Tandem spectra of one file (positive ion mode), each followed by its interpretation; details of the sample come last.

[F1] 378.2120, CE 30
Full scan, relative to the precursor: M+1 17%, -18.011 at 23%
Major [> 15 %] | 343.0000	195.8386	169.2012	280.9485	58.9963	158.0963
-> Ion formula probably C17H32NO8+. This scan alone may not settle the call. Much of the strong signal is not assigned to this ion. Elutes at 19.6 min.

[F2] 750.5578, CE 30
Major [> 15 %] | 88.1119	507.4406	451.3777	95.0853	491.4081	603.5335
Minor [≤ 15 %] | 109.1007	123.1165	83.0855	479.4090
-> By mass alone: 123.1165 C9H15+, 109.1007 C8H13+, 95.0853 C7H11+, 88.1119 C5H14N+, 83.0855 C6H11+. Tentative formulas, best first: C47H77NO4P+ (94% of fragment height). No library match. The spectrum may be mixed. Elutes at 19.7 min.

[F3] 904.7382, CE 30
Major [> 15 %] | 587.5038 [C38H67O4+]	95.0853 [C7H11+]	121.1011 [C9H13+]	589.5197 [C41H67NO+•]	601.5212 [C42H67NO+•]	584.4691	585.4807	119.0849 [C9H11+]	297.2381	109.1011 [C8H13+]
-> Ion formula probably C58H98NO6+. The spectrum may be mixed. Elutes at 19.7 min.

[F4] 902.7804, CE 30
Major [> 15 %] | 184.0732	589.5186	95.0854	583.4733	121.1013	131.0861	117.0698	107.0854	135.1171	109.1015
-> By mass alone: 121.1013 C9H13+, 117.0698 C9H9+, 107.0854 C8H11+, 95.0854 C7H11+. No confident formula. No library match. The spectrum may be mixed. Elutes at 19.7 min.

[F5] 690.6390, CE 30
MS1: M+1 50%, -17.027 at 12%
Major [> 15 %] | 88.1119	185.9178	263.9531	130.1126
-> Ion formula probably C44H84NO4+. This scan alone may not settle the call. Much of the strong signal is not assigned to this ion. Elutes at 19.7 min.

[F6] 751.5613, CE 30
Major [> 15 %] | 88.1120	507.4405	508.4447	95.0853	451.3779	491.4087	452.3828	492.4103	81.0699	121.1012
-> By mass alone: 121.1012 C9H13+, 95.0853 C7H11+, 88.1120 C5H14N+, 81.0699 C6H9+. No confident formula. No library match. The spectrum may be mixed. Elutes at 19.7 min.

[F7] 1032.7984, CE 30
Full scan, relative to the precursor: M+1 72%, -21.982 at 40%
Major [> 15 %] | 310.3102 [C20H40NO+]	715.5760 [C45H80O4P+]	610.2075	625.5123
-> Likely formula C61H110NO9P ([M+H]+, ion C61H111NO9P+). This scan alone may not settle the call. Elutes at 19.6 min.
Ranked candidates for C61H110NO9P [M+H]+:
- CCC=CCC=CCC=CCC=CCC=CCCCC(=O)OC(COC(=O)CCCCCCCCCCCCCCCCC)COP(=O)(O)OCCNC(=O)CCCCCCCCCCCCCCCCC (0.22)
- CCC=CCC=CCC=CCC=CCC=CCCCC(=O)OCC(COP(=O)(O)OCCNC(=O)CCCCCCCCCCCCCCCCC)OC(=O)CCCCCCCCCCCCCCCCC (0.19)
- something else (0.59)

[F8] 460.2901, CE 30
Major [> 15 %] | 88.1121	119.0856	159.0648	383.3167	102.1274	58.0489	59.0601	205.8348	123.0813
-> Tentative formulas, best first: C23H42NO8+ (56% of fragment height). Under C23H42NO8+: fragments: 159.0648 C7H11O4+, 119.0856 C9H11+. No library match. The spectrum may be mixed. Elutes at 19.7 min.

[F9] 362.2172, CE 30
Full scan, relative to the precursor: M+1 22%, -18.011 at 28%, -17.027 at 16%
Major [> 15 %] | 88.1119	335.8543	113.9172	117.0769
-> Ion formula probably C17H32NO7+. This scan alone may not settle the call. Elutes at 19.7 min.

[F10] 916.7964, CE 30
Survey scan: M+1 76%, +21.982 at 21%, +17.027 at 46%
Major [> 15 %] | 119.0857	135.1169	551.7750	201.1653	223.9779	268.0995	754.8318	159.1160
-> Tentatively CCCCCCCCCCCCCCCCCCCCCC(=O)OCC1OC(OC2CCC3(C)C(=CCC4C3CCC3(C)C(C(C)CCC(CC)C(C)C)CCC43)C2)C(O)C(O)C1O or a related isomer (C57H102O7, [M+NH4]+). Elutes at 19.7 min.

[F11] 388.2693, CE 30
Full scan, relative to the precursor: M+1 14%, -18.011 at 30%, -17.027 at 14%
Major [> 15 %] | 88.1119 [C5H14N+]
Minor [≤ 15 %] | 233.0590	329.8444	169.0860 [C9H13O3+]	117.1013	102.1273 [C6H16N+]	259.0908
-> Ion formula probably C20H38NO6+. This scan alone may not settle the call. Elutes at 19.6 min.

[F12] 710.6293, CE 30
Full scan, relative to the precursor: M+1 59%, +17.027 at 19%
Major [> 15 %] | 409.3317	591.5353 [C41H69NO+•]	425.3632	95.0853 [C7H11+]	85.0648 [C5H9O+]	397.3316 [C24H45O4+]	81.0699 [C6H9+]	437.3621 [C27H49O4+]	303.2317 [C20H31O2+]	83.0854 [C6H11+]
-> Ion formula C43H84NO6+; adduct and structure open. Class: Glycerolipids. Elutes at 19.6 min.

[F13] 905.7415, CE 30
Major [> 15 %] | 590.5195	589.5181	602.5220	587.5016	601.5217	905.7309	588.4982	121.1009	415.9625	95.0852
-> Ion formula probably C58H98NO6+. The selected precursor is its M+1 isotope peak. The spectrum may be mixed. Elutes at 19.6 min.

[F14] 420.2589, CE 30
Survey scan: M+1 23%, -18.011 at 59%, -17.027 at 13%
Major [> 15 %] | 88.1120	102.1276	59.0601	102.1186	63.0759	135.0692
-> Ion formula probably C20H38NO8+. This scan alone may not settle the call. Elutes at 19.7 min.

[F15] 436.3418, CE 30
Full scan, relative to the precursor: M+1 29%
Major [> 15 %] | 149.0231 [C8H5O3+]	167.0340 [C8H7O4+]
Minor [≤ 15 %] | 71.0855 [C5H11+]	57.0699 [C4H9+]	80.9340	84.0205
-> Likely formula C26H42O4 ([M+NH4]+, ion C26H46NO4+). Elutes at 19.7 min.
Ranked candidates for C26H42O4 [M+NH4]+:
- Dinonyl phthalate, CCCCCCCCCOC(=O)c1ccccc1C(=O)OCCCCCCCCC (0.11)
- Octyl decyl phthalate, CCCCCCCCCCOC(=O)c1ccccc1C(=O)OCCCCCCCC (0.05)
- 1-O-heptyl 2-O-undecyl benzene-1,2-dicarboxylate, CCCCCCCCCCCOC(=O)c1ccccc1C(=O)OCCCCCCC (0.04)
- bis(2-ethylheptyl) benzene-1,2-dicarboxylate, CCCCCC(CC)COC(=O)c1ccccc1C(=O)OCC(CC)CCCCC (0.03)
- something else (0.77)

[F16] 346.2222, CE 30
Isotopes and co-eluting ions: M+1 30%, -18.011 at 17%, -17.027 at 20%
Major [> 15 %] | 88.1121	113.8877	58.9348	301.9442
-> Ion formula probably C17H32NO6+. This scan alone may not settle the call. Much of the strong signal is not assigned to this ion. Elutes at 19.6 min.

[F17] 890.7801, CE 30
Major [> 15 %] | 571.4718	95.0854 [C7H11+]	121.1015 [C9H13+]	93.0699 [C7H9+]	201.1647	109.1012 [C8H13+]	145.1012 [C11H13+]	135.1171 [C10H15+]	161.1331 [C12H17+]	133.1014 [C10H13+]
-> Ion formula probably C55H104NO7+. The spectrum may be mixed. Elutes at 19.7 min.

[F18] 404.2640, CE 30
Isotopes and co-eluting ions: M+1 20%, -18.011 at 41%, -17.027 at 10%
Major [> 15 %] | 88.1118 [C5H14N+]	102.1279 [C6H16N+]	59.0599	67.0894
-> Ion formula probably C20H38NO7+. This scan alone may not settle the call. Elutes at 19.6 min.

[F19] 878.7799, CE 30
Major [> 15 %] | 93.0701 [C7H9+]	135.1172 [C10H15+]	95.0858 [C7H11+]	131.0857 [C10H11+]	121.1007 [C9H13+]	173.1334	297.2442 [C21H31N+•]	575.5021 [C37H67O4+]	163.1480 [C12H19+]	109.1007 [C8H13+]
-> Ion formula probably C54H104NO7+. This scan alone may not settle the call. The spectrum may be mixed. Elutes at 19.7 min.

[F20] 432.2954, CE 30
Major [> 15 %] | 88.1118 [C5H14N+]	102.1281 [C6H16N+]	59.0604	159.0643 [C7H11O4+]
Minor [≤ 15 %] | 82.9269	215.8817	187.8248
-> Ion formula probably C22H42NO7+. This scan alone may not settle the call. The spectrum may be mixed. Elutes at 19.7 min.

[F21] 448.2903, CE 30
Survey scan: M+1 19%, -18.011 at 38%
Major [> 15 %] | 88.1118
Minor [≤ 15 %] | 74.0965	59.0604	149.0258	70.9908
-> By mass alone: 88.1118 C5H14N+, 74.0965 C4H12N+, 59.0604 C2H7N2+. No confident formula. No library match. Elutes at 19.7 min.

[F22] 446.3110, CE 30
Major [> 15 %] | 88.1119 [C5H14N+]	102.1275 [C6H16N+]
Minor [≤ 15 %] | 368.9778	301.1452	86.0801
-> Ion formula probably C23H44NO7+. This scan alone may not settle the call. The spectrum may be mixed. Elutes at 19.6 min.

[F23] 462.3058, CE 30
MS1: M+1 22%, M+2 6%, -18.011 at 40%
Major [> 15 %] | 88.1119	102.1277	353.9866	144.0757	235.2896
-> By mass alone: 102.1277 C6H16N+, 88.1119 C5H14N+. Tentative formulas, best first: C23H44NO8+ (57% of fragment height). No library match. Elutes at 19.7 min.

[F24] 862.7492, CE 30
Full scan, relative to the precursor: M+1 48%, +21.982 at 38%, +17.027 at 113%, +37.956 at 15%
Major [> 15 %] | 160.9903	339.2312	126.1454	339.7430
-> Ion formula probably C53H100NO7+. This scan alone may not settle the call. Much of the strong signal is not assigned to this ion. Elutes at 19.7 min.

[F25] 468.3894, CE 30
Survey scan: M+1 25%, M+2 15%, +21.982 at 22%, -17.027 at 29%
Major [> 15 %] | 133.0852	89.0596	88.1118	283.1753 [C12H27O7+]	125.0534	177.1126	244.7376
-> Ion formula probably C24H54NO7+. Elutes at 19.6 min.

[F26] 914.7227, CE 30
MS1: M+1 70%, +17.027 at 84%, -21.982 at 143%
Major [> 15 %] | 201.1640 [C15H21+]	595.4713 [C39H63O4+]	121.1009 [C9H13+]	117.0697 [C9H9+]	311.2584 [C19H35O3+]	131.0857 [C10H11+]	295.2246	161.1333	133.1028	143.0858 [C11H11+]
-> Ion formula probably C59H96NO6+. Elutes at 19.7 min.

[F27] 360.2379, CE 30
Major [> 15 %] | 88.1119 [C5H14N+]	73.9128	198.8365	64.9765
-> Ion formula probably C18H34NO6+. This scan alone may not settle the call. The spectrum may be mixed. Elutes at 19.7 min.

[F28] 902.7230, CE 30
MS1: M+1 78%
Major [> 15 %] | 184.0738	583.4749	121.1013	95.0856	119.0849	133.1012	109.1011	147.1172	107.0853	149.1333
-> By mass alone: 133.1012 C10H13+, 121.1013 C9H13+, 119.0849 C9H11+, 109.1011 C8H13+, 107.0853 C8H11+, 95.0856 C7H11+. No confident formula. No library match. Elutes at 19.6 min.

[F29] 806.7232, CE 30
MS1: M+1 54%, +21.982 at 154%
Major [> 15 %] | 88.1119 [C5H14N+]	184.0734 [C9H12O4+•]
Minor [≤ 15 %] | 198.8384	368.6629	103.0469
-> Ion formula probably C50H96NO6+. Elutes at 19.7 min.

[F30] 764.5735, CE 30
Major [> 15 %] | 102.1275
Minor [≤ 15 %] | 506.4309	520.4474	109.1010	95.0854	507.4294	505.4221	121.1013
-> By mass alone: 109.1010 C8H13+, 102.1275 C6H16N+, 95.0854 C7H11+. No confident formula. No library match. The spectrum may be mixed. Elutes at 19.7 min.

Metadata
Organism or sample type: Caenorhabditis elegans
MS platform: Thermo Orbitrap ID-X Tribrid
Sample: genotype: osm-8(dr170) ptr-23(dr180) double mutant; medium: NGM plates with OP50, 51 mM NaCl; material: whole worms (day 1 adults); time: day 1 adult; method: positive mode lipidomics, C18; sample source: C.Elegans tissue
Data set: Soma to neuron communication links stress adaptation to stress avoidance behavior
